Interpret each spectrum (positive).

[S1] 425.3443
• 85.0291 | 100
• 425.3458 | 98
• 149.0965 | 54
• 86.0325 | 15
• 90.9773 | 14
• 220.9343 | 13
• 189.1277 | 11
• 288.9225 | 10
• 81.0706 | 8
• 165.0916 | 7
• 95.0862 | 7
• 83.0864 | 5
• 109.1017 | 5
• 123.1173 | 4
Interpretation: Small ions: 149.0965 C10H13O+, 109.1017 C8H13+, 95.0862 C7H11+, 85.0291 C4H5O2+, 83.0864 C6H11+, 81.0706 C6H9+. No formula scored well. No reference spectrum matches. Observed at 573 s.

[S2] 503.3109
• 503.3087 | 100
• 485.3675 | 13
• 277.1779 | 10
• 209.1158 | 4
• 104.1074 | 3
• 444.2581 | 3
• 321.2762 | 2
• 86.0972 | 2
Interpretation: Small ions: 104.1074 C5H14NO+, 86.0972 C5H12N+. Often a marker: 104.1074 (choline); isomers are possible. No formula scored well. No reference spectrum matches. Observed at 577 s.

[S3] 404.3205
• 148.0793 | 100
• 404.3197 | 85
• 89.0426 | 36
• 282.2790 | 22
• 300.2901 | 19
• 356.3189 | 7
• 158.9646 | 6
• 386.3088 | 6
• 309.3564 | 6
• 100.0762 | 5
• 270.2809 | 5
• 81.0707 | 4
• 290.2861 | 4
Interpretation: Small ions: 100.0762 C5H10NO+. Ranked ion formulas (unconfirmed): C22H46NO3S+ (62% of fragment height). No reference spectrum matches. Observed at 581 s.

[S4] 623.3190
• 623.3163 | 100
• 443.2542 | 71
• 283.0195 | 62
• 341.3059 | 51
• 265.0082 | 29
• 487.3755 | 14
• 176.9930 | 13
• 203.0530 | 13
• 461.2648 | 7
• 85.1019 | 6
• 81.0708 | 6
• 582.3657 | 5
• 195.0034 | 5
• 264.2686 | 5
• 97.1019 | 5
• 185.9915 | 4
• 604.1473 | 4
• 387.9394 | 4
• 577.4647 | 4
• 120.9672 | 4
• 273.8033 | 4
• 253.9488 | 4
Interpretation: A weak lead: LPI 18:0, C27H53O12P, [M+Na]+. Observed at 592 s.
Peak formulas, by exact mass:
  m/z 623.3163 C27H53NaO12P+ (precursor)
  m/z 461.2648 C21H43NaO7P+
  m/z 443.2542 C21H41NaO6P+
  m/z 341.3059 C21H41O3+
  m/z 283.0195 C6H13NaO9P+
  m/z 265.0082 C6H11NaO8P+
  m/z 203.0530 C6H12NaO6+
  m/z 195.0034 C3H9NaO6P+
  m/z 176.9930 C3H7NaO5P+
  m/z 97.1019 C7H13+
  m/z 85.1019 C6H13+
  m/z 81.0708 C6H9+

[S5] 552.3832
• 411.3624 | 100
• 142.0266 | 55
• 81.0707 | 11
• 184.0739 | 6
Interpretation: Small ions: 81.0707 C6H9+. No formula scored well. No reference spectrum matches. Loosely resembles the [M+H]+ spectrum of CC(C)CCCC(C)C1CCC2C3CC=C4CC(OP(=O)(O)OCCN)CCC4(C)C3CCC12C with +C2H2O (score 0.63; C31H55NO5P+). Observed at 598 s.

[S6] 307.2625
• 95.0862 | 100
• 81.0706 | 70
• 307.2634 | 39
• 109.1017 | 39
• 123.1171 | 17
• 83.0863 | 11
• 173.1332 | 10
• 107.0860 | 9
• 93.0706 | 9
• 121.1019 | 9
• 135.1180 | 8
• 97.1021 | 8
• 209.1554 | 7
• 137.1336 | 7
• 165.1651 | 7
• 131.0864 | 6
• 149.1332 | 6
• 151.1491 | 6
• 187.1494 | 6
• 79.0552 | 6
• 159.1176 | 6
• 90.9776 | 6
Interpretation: Ion C20H35O2+, likely [M+H]+ of C20H34O2; structure open. Observed at 634 s.
Peak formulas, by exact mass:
  m/z 307.2634 C20H35O2+ (precursor)
  m/z 165.1651 C12H21+
  m/z 159.1176 C12H15+
  m/z 151.1491 C11H19+
  m/z 149.1332 C11H17+
  m/z 137.1336 C10H17+
  m/z 135.1180 C10H15+
  m/z 131.0864 C10H11+
  m/z 123.1171 C9H15+
  m/z 121.1019 C9H13+
  m/z 109.1017 C8H13+
  m/z 107.0860 C8H11+
  m/z 97.1021 C7H13+
  m/z 95.0862 C7H11+
  m/z 93.0706 C7H9+
  m/z 83.0863 C6H11+
  m/z 81.0706 C6H9+
  m/z 79.0552 C6H7+

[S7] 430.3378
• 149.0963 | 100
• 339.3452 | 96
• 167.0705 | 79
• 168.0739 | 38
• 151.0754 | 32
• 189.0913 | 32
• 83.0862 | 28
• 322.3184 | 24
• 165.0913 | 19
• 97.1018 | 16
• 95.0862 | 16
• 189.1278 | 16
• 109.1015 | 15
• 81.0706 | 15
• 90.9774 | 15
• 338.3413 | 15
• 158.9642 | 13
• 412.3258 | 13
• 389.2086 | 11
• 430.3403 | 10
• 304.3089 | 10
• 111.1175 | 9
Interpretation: Small ions: 149.0963 C10H13O+, 111.1175 C8H15+, 109.1015 C8H13+, 97.1018 C7H13+, 95.0862 C7H11+, 83.0862 C6H11+, 81.0706 C6H9+. No formula scored well. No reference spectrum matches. Observed at 641 s.

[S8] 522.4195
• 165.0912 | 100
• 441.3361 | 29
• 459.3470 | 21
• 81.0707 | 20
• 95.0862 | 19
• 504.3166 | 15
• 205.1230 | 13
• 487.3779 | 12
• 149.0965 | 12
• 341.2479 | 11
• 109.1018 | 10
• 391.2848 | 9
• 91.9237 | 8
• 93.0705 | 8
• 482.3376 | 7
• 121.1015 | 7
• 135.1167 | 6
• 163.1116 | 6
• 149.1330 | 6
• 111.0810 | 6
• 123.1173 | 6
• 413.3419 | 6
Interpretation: Small ions: 149.1330 C11H17+, 149.0965 C10H13O+, 135.1167 C10H15+, 123.1173 C9H15+, 121.1015 C9H13+, 111.0810 C7H11O+, 109.1018 C8H13+, 95.0862 C7H11+, 93.0705 C7H9+, 81.0707 C6H9+. No formula scored well. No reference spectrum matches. Observed at 642 s.

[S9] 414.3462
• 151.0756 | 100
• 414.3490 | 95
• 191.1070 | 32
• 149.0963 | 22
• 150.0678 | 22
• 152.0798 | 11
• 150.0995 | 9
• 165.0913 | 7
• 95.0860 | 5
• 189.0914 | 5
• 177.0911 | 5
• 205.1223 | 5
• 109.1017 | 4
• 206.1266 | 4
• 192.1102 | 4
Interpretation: Small ions: 149.0963 C10H13O+, 95.0860 C7H11+. No formula scored well. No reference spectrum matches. Observed at 647 s.

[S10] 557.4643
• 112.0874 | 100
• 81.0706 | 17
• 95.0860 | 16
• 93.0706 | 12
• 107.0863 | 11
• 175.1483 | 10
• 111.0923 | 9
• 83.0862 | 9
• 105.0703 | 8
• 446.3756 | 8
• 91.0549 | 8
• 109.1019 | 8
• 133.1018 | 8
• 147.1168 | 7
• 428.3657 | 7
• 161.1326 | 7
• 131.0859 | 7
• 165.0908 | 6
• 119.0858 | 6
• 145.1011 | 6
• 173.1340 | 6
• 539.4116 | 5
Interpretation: Small ions: 161.1326 C12H17+, 147.1168 C11H15+, 145.1011 C11H13+, 133.1018 C10H13+, 131.0859 C10H11+, 119.0858 C9H11+, 112.0874 C5H10N3+, 111.0923 C6H11N2+, 109.1019 C8H13+, 107.0863 C8H11+, 105.0703 C8H9+, 95.0860 C7H11+, 93.0706 C7H9+, 91.0549 C7H7+, 83.0862 C6H11+, 81.0706 C6H9+. Ranked ion formulas (unconfirmed): C30H61N4O5+ (100% of fragment height). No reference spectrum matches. Observed at 657 s.

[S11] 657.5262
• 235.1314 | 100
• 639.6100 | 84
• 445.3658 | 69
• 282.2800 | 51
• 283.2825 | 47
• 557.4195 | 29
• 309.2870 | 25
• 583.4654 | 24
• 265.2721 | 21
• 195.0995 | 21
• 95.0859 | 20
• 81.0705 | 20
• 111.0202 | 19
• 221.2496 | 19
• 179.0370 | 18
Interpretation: Small ions: 95.0859 C7H11+, 81.0705 C6H9+. No formula scored well. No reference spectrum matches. Observed at 665 s.

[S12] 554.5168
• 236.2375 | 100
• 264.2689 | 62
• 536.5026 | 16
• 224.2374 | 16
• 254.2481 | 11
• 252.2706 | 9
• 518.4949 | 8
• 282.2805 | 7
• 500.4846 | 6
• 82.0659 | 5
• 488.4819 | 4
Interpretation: Ion C34H68NO4+, likely [M+H]+ of C34H67NO4; structure open. Likely class: Sphingolipids. Observed at 669 s.
Peak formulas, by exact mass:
  m/z 518.4949 C34H64NO2+ (2 H2O lost)
  m/z 500.4846 C34H62NO+ (3 H2O lost)
  m/z 488.4819 C33H62NO+ (CH6O3 lost)
  m/z 282.2805 C18H36NO+
  m/z 264.2689 C18H34N+
  m/z 254.2481 C16H32NO+
  m/z 236.2375 C16H30N+
  m/z 224.2374 C15H30N+
  m/z 82.0659 C5H8N+

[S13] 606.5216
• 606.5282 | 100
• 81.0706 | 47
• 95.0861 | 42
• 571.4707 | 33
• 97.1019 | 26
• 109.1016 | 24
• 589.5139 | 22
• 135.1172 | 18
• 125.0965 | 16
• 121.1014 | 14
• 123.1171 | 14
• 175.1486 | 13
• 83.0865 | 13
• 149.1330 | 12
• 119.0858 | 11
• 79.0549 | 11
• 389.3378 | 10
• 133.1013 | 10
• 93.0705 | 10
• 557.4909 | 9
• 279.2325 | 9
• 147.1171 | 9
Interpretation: Small ions: 149.1330 C11H17+, 147.1171 C11H15+, 135.1172 C10H15+, 133.1013 C10H13+, 125.0965 C8H13O+, 123.1171 C9H15+, 121.1014 C9H13+, 119.0858 C9H11+, 109.1016 C8H13+, 97.1019 C7H13+, 95.0861 C7H11+, 93.0705 C7H9+, 83.0865 C6H11+, 81.0706 C6H9+, 79.0549 C6H7+. Ranked ion formulas (unconfirmed): C36H68N3O4+ (94% of fragment height). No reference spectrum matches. Observed at 695 s.

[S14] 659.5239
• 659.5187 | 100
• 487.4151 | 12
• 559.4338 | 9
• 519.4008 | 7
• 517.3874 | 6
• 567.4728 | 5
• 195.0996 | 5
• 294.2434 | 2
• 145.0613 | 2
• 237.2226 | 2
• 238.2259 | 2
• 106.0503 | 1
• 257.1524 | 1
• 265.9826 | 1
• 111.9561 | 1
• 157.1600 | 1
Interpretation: Small ions: 145.0613 C5H9N2O3+, 106.0503 C3H8NO3+. No formula scored well. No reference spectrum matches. Observed at 710 s.

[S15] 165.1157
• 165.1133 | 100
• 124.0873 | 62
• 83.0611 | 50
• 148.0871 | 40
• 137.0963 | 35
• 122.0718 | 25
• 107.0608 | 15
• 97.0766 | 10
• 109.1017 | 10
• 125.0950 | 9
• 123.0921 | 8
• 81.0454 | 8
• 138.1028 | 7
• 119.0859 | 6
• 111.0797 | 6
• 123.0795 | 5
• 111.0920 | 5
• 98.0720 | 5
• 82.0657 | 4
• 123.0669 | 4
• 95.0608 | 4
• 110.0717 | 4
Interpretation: Possibly a dimer of the ion at 83.0611. Small ions: 137.0963 C9H13O+, 124.0873 C6H10N3+, 123.0921 C7H11N2+, 123.0669 C5H7N4+, 122.0718 C6H8N3+, 119.0859 C9H11+, 111.0920 C6H11N2+, 110.0717 C5H8N3+, 109.1017 C8H13+, 107.0608 C6H7N2+, 97.0766 C5H9N2+, 95.0608 C5H7N2+, 83.0611 C4H7N2+, 82.0657 C5H8N+, 81.0454 C4H5N2+. No formula scored well. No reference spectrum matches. Observed at 735 s.

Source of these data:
Organism or sample type: Mus musculus
Acquired on: Q Exactive
Preparation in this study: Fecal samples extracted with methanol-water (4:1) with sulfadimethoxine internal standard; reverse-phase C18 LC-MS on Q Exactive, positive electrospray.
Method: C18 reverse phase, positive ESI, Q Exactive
Extract: methanol-water (4:1)
Material: feces
Health: healthy
Time: day 96
Treatment: iron-deficient diet
Dataset: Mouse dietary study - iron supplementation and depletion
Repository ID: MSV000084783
